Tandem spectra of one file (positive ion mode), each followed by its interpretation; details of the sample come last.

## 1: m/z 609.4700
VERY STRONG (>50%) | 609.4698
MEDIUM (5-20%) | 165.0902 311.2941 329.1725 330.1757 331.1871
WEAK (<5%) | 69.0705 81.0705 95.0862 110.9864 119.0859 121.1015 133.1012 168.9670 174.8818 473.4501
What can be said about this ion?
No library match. No formula scored well. Small ions: 119.0859 C9H11+, 95.0862 C7H11+, 81.0705 C6H9+, 69.0705 C5H9+. RT 9.6 min.

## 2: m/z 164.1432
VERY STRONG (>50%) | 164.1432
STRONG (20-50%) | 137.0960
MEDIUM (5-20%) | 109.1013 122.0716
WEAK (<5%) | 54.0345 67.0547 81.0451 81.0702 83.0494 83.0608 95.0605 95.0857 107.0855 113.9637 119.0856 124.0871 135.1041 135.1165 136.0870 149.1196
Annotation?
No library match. No formula scored well. Small ions: 119.0856 C9H11+, 109.1013 C8H13+, 107.0855 C8H11+, 67.0547 C5H7+, 54.0345 C3H4N+. RT 9.6 min.

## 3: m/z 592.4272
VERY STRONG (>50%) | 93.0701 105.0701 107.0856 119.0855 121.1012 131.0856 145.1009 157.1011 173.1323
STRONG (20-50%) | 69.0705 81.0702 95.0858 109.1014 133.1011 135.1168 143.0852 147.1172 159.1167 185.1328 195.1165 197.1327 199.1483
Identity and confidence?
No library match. No formula scored well. Small ions: 173.1323 C13H17+, 159.1167 C12H15+, 157.1011 C12H13+, 147.1172 C11H15+, 145.1009 C11H13+, 143.0852 C11H11+, 131.0856 C10H11+, 119.0855 C9H11+, 109.1014 C8H13+, 107.0856 C8H11+, 105.0701 C8H9+, 95.0858 C7H11+, 93.0701 C7H9+, 81.0702 C6H9+, 69.0705 C5H9+. RT 9.6 min.

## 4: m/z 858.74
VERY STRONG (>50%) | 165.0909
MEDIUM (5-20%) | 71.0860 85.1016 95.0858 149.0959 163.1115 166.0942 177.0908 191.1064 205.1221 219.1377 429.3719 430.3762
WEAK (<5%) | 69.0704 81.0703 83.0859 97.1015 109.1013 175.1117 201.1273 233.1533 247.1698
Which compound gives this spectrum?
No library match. No formula scored well. Small ions: 95.0858 C7H11+, 85.1016 C6H13+, 71.0860 C5H11+. RT 9.6 min.

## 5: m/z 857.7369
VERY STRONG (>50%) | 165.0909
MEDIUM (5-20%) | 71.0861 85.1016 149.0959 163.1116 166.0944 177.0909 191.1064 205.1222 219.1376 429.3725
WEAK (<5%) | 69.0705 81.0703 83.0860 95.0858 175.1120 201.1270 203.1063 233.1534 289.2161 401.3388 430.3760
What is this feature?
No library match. No formula scored well. Small ions: 85.1016 C6H13+, 71.0861 C5H11+. RT 9.6 min.

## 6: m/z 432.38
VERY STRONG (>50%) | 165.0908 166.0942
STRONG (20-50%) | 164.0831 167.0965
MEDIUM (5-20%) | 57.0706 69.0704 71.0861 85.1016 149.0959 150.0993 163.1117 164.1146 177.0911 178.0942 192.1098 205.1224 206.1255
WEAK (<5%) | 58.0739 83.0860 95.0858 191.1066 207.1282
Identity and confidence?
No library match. No formula scored well. Small ions: 163.1117 C11H15O+, 85.1016 C6H13+, 71.0861 C5H11+, 69.0704 C5H9+, 57.0706 C4H9+. RT 9.6 min.

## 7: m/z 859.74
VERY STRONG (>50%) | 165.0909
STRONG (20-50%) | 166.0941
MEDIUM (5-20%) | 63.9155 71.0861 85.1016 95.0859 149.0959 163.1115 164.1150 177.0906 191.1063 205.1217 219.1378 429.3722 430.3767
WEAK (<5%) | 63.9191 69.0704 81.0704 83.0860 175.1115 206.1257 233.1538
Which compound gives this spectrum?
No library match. No formula scored well. Small ions: 95.0859 C7H11+, 85.1016 C6H13+, 71.0861 C5H11+. RT 9.6 min.

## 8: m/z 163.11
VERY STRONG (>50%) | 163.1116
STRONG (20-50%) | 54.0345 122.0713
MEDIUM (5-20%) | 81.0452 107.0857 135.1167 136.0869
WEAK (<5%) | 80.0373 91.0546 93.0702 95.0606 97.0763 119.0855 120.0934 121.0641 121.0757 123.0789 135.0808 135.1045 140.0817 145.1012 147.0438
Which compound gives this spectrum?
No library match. No formula scored well. Small ions: 136.0869 C7H10N3+, 122.0713 C6H8N3+, 119.0855 C9H11+, 107.0857 C8H11+, 97.0763 C5H9N2+, 95.0606 C5H7N2+, 93.0702 C7H9+. RT 9.6 min.

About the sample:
Sample origin: Euphorbiaceae
MS platform: Q-Exactive Plus
Preparation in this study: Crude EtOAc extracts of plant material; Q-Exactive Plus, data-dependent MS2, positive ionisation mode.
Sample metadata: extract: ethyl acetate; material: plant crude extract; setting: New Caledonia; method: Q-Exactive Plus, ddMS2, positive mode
Title: New Caledonian Euphorbiaceae part1
